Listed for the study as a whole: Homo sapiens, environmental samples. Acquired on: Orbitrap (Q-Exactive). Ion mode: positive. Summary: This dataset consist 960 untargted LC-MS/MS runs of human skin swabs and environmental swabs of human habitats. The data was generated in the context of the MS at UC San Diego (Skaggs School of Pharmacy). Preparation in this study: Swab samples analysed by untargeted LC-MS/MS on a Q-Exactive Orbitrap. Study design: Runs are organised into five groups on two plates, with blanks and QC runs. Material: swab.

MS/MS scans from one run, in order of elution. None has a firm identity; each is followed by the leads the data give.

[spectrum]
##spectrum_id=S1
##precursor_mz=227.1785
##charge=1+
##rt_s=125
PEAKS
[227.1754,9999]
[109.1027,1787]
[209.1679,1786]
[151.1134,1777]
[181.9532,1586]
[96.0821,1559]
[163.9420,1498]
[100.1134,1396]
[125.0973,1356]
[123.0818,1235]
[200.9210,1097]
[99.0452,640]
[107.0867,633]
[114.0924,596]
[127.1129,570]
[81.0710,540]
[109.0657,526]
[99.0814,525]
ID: Mass differences fit H2O to 209.1679. Formula: undetermined. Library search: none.

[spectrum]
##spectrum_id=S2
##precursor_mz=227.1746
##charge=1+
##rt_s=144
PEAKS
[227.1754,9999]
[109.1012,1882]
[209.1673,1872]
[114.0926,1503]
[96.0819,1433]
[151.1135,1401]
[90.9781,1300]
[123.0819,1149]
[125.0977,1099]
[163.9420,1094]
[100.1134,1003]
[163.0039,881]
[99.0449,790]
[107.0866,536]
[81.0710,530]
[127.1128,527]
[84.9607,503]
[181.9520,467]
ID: Best ion formula, uncertain: C12H23N2O2+. This scan alone may not settle the call.

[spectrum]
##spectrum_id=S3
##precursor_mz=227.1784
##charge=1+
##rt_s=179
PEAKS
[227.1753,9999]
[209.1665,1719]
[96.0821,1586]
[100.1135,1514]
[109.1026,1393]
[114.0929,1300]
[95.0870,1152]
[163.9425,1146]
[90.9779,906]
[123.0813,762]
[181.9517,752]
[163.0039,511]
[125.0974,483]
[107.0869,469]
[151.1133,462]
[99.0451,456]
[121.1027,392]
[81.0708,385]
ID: The ion at 114.0929 would be the monomer if this is a proton-bound dimer. Fragments with one fitting formula: 81.0708 C6H9+. Formula: undetermined. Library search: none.

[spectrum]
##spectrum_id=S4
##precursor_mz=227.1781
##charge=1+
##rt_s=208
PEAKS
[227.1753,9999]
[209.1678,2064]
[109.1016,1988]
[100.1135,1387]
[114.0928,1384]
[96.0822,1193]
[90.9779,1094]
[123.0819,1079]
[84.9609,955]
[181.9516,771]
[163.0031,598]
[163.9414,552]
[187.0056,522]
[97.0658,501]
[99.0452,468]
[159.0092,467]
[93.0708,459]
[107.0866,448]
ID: Best ion formula, uncertain: C12H23N2O2+.

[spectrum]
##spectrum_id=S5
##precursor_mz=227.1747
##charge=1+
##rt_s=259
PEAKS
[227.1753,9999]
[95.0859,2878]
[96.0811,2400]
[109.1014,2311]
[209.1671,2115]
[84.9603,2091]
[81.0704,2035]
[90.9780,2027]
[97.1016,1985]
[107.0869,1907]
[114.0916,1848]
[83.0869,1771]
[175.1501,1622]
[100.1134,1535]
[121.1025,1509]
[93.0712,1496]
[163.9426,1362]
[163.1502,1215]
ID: Best ion formula, uncertain: C12H23N2O2+.

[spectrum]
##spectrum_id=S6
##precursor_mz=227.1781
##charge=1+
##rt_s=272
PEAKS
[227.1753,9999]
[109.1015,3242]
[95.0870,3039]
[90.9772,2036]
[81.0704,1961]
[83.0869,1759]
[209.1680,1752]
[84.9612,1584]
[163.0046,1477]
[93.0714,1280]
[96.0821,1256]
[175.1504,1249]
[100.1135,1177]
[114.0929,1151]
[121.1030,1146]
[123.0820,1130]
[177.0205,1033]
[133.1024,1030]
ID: Mass differences fit H2O to 209.1680. Fragments with one fitting formula: 109.1015 C8H13+, 81.0704 C6H9+. Formula: undetermined. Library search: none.

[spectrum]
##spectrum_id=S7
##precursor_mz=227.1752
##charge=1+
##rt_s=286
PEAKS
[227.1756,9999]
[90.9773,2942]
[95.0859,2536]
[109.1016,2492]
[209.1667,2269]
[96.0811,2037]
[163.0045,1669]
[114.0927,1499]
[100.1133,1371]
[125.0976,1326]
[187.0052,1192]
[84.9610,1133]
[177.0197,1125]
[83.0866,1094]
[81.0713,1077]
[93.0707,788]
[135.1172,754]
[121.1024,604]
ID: Best ion formula, uncertain: C12H23N2O2+.

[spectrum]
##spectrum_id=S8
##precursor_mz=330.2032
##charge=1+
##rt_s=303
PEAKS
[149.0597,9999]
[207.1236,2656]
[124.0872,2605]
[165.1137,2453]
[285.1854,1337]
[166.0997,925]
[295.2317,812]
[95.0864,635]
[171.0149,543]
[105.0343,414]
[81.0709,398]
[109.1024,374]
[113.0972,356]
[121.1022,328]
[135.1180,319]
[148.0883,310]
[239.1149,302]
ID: Fragments with one fitting formula: 124.0872 C6H10N3+, 95.0864 C7H11+. Formula: undetermined. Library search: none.

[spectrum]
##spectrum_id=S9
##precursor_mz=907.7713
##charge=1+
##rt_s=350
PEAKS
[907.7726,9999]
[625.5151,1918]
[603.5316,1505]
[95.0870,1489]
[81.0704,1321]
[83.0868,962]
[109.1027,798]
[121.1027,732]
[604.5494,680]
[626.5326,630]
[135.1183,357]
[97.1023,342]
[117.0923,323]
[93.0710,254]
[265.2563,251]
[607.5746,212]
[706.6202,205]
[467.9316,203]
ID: Composition C57H104NaO6+; not identified further. This scan alone may not settle the call.

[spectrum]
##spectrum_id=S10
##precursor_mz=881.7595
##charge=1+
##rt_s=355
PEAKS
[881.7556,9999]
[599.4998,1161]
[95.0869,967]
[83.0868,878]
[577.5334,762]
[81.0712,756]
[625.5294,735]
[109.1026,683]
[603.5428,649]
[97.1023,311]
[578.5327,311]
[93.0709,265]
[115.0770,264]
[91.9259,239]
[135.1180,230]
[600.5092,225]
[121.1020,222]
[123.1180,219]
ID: Best ion formula, uncertain: C55H102NaO6+. This ion alone may not settle the call.
